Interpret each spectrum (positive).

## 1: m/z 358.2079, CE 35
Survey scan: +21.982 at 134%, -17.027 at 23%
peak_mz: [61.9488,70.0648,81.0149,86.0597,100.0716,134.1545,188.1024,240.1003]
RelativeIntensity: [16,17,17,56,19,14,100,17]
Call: Tentative composition C15H28N5O5+. This scan alone may not settle the call. Elutes at 9.5 min.
Assigned peaks: 70.0648 C4H8N+; 86.0597 C4H8NO+; 188.1024 C7H14N3O3+; 240.1003 C13H12N4O+•

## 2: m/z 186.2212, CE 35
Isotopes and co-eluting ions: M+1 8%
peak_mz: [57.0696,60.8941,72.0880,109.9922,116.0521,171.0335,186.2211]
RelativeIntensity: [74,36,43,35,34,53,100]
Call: Ion formula C12H28N+; adduct and structure open. Much of the strong signal is not assigned to this ion. Elutes at 9.3 min.

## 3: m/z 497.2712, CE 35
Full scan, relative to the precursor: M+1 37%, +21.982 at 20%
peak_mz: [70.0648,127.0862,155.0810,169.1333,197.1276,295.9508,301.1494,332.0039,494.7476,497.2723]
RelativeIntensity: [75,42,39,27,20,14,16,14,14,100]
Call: C22H37N6O7+; most likely C22H36N6O7 as [M+H]+. No structure assigned. Elutes at 9.4 min.
Assigned peaks: 70.0648 C4H8N+; 127.0862 C6H11N2O+; 155.0810 C7H11N2O2+; 169.1333 C9H17N2O+; 197.1276 C10H17N2O2+; 301.1494 C12H21N4O5+; 497.2723 C22H37N6O7+ precursor

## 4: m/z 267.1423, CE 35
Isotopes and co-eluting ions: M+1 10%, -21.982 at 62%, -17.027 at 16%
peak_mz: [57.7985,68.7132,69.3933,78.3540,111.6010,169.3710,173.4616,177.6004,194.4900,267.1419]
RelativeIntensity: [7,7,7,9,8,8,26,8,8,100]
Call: Tentative composition C10H20N4NaO3+. Another ion of the same compound would help confirm this. Elutes at 9.5 min.

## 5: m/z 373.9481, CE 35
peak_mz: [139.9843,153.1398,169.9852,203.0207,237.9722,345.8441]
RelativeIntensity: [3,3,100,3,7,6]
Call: Reads as inorganic or metal-containing ion. Elutes at 9.4 min.

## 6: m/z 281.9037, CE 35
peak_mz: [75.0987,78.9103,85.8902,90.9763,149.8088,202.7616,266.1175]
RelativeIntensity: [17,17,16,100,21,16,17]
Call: Reads as inorganic or metal-containing ion. Elutes at 9.6 min.

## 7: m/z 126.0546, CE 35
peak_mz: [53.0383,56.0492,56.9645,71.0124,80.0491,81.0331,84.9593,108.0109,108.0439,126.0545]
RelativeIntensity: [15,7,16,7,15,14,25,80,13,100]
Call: C6H8NO2+; most likely C6H7NO2 as [M+H]+. No structure assigned. The spectrum may be mixed. Elutes at 9.4 min.

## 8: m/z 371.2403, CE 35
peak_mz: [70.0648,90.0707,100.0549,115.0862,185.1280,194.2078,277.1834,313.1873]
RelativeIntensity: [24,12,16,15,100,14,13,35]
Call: Formula: undetermined. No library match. The spectrum may be mixed. Elutes at 9.5 min.

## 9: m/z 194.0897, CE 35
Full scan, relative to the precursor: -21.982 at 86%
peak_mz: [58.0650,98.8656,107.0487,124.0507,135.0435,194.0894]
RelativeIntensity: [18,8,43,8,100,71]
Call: Tentative composition C7H13N3NaO2+. Elutes at 9.4 min.

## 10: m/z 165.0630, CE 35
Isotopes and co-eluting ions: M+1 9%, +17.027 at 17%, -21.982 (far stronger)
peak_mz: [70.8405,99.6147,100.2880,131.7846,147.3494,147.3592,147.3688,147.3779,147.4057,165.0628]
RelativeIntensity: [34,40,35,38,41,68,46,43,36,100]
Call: Tentative composition C6H10N2NaO2+. This scan alone may not settle the call. Much of the strong signal is not assigned to this ion. Elutes at 9.6 min.

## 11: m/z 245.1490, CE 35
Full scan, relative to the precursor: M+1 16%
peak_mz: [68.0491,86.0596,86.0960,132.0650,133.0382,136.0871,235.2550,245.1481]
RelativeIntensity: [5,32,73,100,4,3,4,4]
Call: [M+H]+ of C11H20N2O4; probably CC(C)CC(N)C(=O)N1CC(O)CC1C(=O)O or a near isomer. Class: Carboxylic acids and derivatives. Elutes at 9.4 min.
Chance of each structure for C11H20N2O4 [M+H]+: CC(C)CC(N)C(=O)N1CC(O)CC1C(=O)O, p=70%; isoleucyl-hydroxyproline, CCC(C)C(N)C(=O)N1CC(O)CC1C(=O)O, p=13%; not listed, p=17%
Assigned peaks: 68.0491 C4H6N+; 86.0596 C4H8NO+; 86.0960 C5H12N+; 132.0650 C5H10NO3+; 245.1481 C11H21N2O4+ precursor

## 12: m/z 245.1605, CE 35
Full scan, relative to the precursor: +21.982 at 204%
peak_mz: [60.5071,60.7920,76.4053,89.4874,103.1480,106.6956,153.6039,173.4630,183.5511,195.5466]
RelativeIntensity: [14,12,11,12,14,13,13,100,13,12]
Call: Tentative composition C10H21N4O3+. This scan alone may not settle the call. Much of the strong signal is not assigned to this ion. Elutes at 9.5 min.

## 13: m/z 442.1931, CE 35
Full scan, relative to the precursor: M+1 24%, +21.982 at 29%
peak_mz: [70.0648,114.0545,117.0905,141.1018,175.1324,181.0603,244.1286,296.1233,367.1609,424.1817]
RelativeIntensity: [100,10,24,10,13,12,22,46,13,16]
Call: Reads as metal adduct ion. Elutes at 9.4 min.

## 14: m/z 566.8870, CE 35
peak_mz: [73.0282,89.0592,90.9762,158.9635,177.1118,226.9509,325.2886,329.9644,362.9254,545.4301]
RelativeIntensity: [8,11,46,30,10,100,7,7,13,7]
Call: Reads as inorganic or metal-containing ion. Elutes at 9.6 min.

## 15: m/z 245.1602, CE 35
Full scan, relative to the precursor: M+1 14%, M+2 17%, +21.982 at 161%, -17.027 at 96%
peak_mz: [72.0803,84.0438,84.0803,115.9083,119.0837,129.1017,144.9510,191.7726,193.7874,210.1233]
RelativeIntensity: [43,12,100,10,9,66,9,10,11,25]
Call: Tentative composition C10H21N4O3+. Elutes at 9.5 min.
Chance of each structure for C10H20N4O3 [M+H]+: NCCCCC(N)C(=O)NC(C=O)CC(N)=O (in silico), p=7%; 2,6-diamino-N-[2-oxo-2-(2-oxoethylamino)ethyl]hexanamide, NCCCCC(N)C(=O)NCC(=O)NCC=O, p=6%; not listed, p=87%
Assigned peaks: 72.0803 C4H10N+; 84.0438 C4H6NO+; 84.0803 C5H10N+; 129.1017 C6H13N2O+; 210.1233 C10H16N3O2+

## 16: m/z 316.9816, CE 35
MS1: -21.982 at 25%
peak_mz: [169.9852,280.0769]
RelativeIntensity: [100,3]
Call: Reads as inorganic or metal-containing ion. Elutes at 9.5 min.

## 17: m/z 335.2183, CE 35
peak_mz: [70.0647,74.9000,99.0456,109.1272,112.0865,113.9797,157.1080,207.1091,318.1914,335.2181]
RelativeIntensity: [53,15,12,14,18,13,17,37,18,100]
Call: Tentative composition C16H27N6O2+. This scan alone may not settle the call. The spectrum may be mixed. Elutes at 9.5 min.

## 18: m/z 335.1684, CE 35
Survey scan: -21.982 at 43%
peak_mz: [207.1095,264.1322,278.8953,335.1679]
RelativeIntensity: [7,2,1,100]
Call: Tentative composition C14H24N4NaO4+. This scan alone may not settle the call. Elutes at 9.5 min.
Assigned peaks: 207.1095 C9H16N2NaO2+; 335.1679 C14H24N4NaO4+ precursor

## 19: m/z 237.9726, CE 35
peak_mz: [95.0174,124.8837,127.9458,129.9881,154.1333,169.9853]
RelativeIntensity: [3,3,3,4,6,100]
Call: Reads as inorganic or metal-containing ion. Elutes at 9.5 min.

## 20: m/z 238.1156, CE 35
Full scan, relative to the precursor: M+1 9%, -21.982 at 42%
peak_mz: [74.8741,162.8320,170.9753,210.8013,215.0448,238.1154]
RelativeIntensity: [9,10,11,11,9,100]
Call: Ion formula C9H17N3NaO3+; adduct and structure open. Another ion of the same compound would help confirm this. Elutes at 9.4 min.

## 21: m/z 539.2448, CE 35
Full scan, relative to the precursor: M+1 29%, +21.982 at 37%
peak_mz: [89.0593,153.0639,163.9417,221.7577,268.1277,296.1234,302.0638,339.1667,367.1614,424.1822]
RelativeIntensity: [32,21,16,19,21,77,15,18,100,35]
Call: Formula: undetermined. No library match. Elutes at 9.4 min.

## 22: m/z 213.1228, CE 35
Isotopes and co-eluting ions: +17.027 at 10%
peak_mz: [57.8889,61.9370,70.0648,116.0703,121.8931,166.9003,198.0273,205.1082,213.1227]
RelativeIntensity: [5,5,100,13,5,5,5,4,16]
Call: C10H17N2O3+; most likely C10H16N2O3 as [M+H]+. No structure assigned. Class: Carboxylic acids and derivatives. Elutes at 9.4 min.
Chance of each structure for C10H16N2O3 [M+H]+: Pro-Pro, O=C(O)C1CCCN1C(=O)C1CCCN1, p=27%; not listed, p=73%
Assigned peaks: 70.0648 C4H8N+; 116.0703 C5H10NO2+; 213.1227 C10H17N2O3+ precursor

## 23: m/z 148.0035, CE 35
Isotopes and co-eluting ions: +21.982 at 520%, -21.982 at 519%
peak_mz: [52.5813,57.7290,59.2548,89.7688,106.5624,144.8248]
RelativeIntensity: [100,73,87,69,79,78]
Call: Ion formula C2H7NNaO3S+; adduct and structure open. Another ion of the same compound would help confirm this. Much of the strong signal is not assigned to this ion. Elutes at 9.5 min.

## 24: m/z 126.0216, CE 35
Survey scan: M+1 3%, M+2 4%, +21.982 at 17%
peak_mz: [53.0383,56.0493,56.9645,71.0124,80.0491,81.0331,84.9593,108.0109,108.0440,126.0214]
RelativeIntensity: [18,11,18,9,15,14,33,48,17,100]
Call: [M+H]+ of C2H7NO3S, probably Taurine, NCCS(=O)(=O)O. Elutes at 9.5 min.

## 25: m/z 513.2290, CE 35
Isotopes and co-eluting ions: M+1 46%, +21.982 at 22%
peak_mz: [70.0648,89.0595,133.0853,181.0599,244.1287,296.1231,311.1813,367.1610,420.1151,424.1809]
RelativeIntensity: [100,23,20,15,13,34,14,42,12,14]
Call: Tentative composition C21H33N6O9+. Elutes at 9.4 min.
Assigned peaks: 70.0648 C4H8N+; 89.0595 C4H9O2+; 133.0853 C6H13O3+; 181.0599 C8H9N2O3+; 244.1287 C10H18N3O4+; 296.1231 C13H18N3O5+; 311.1813 C13H23N6O3+; 367.1610 C18H25NO7+•; 424.1809 C18H26N5O7+

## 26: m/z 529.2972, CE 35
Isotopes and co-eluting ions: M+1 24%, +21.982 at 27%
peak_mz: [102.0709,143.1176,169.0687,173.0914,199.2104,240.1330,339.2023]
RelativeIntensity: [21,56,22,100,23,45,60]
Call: C23H41N6O8+; most likely C23H40N6O8 as [M+H]+. No structure assigned. This scan alone may not settle the call. Elutes at 9.4 min.
Assigned peaks: 143.1176 C7H15N2O+; 173.0914 C7H13N2O3+; 240.1330 C11H18N3O3+

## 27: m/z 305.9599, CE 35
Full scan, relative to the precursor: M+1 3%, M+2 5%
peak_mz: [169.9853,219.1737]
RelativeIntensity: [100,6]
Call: Reads as inorganic or metal-containing ion. Elutes at 9.4 min.

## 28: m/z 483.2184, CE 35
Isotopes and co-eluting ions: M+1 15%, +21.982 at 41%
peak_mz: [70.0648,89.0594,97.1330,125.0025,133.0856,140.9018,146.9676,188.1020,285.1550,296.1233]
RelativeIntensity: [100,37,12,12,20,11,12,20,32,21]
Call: Tentative composition C20H31N6O8+. Another ion of the same compound would help confirm this. Elutes at 9.5 min.
Assigned peaks: 70.0648 C4H8N+; 89.0594 C4H9O2+; 133.0856 C6H13O3+; 188.1020 C7H14N3O3+; 285.1550 C12H21N4O4+; 296.1233 C13H18N3O5+

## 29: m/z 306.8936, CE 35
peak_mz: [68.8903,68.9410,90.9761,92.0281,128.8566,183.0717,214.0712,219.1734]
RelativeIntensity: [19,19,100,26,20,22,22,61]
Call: Reads as inorganic or metal-containing ion. This scan alone may not settle the call. Elutes at 9.4 min.

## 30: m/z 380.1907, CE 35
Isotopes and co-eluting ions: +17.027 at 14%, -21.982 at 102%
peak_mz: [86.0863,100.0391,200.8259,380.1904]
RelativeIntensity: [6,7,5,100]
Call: Tentative composition C15H27N5NaO5+. Another ion of the same compound would help confirm this. Elutes at 9.6 min.

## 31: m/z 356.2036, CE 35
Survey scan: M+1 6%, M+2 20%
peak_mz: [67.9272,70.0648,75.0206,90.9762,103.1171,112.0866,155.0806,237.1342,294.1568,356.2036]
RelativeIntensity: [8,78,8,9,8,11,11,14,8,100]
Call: Tentative composition C14H26N7O4+. Elutes at 9.5 min.
Chance of each structure for C14H25N7O4 [M+H]+: N=C(N)NCCCC(NC(=O)C1CCCN1C=O)C(=O)NCC(N)=O (in silico), p=8%; N=C(N)NCCCC(NC(=O)C1CCCN1C(=O)CNC=O)C(N)=O (in silico), p=5%; not listed, p=87%
Assigned peaks: 70.0648 C4H8N+; 112.0866 C5H10N3+; 155.0806 C7H11N2O2+; 237.1342 C11H17N4O2+; 356.2036 C14H26N7O4+ precursor

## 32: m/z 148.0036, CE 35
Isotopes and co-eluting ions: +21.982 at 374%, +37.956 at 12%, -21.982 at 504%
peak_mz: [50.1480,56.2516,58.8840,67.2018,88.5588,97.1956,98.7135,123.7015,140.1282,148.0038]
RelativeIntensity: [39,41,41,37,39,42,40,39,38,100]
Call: Ion formula C2H7NNaO3S+; adduct and structure open. Another ion of the same compound would help confirm this. Much of the strong signal is not assigned to this ion. Elutes at 9.4 min.

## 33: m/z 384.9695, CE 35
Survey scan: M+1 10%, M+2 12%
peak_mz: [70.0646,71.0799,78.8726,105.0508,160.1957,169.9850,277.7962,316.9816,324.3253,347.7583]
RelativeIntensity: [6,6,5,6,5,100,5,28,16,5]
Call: Reads as inorganic or metal-containing ion. Elutes at 9.5 min.

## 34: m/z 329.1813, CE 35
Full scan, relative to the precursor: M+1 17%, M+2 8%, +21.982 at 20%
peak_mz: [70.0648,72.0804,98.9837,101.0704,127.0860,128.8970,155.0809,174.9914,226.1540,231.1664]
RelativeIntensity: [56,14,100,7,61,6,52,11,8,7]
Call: C14H25N4O5+; most likely C14H24N4O5 as [M+H]+. No structure assigned. Elutes at 9.4 min.
Chance of each structure for C14H24N4O5 [M+H]+: CC(C)C(NC(=O)C1CCCN1C(=O)CN)C(=O)NCC(=O)O (in silico), p=19%; not listed, p=81%
Assigned peaks: 70.0648 C4H8N+; 72.0804 C4H10N+; 101.0704 C4H9N2O+; 127.0860 C6H11N2O+; 155.0809 C7H11N2O2+; 226.1540 C11H20N3O2+

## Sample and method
Organism or sample type: Homo sapiens
Instrument: Obitrap ID-X Tribrid
Decomposition stage: Fresh
Clinical group: deceased body donor
Method: HILIC, positive ESI, metabolomics
Time: 2-10 days (fresh, pre-placement)
Material: tibial bone
Dataset: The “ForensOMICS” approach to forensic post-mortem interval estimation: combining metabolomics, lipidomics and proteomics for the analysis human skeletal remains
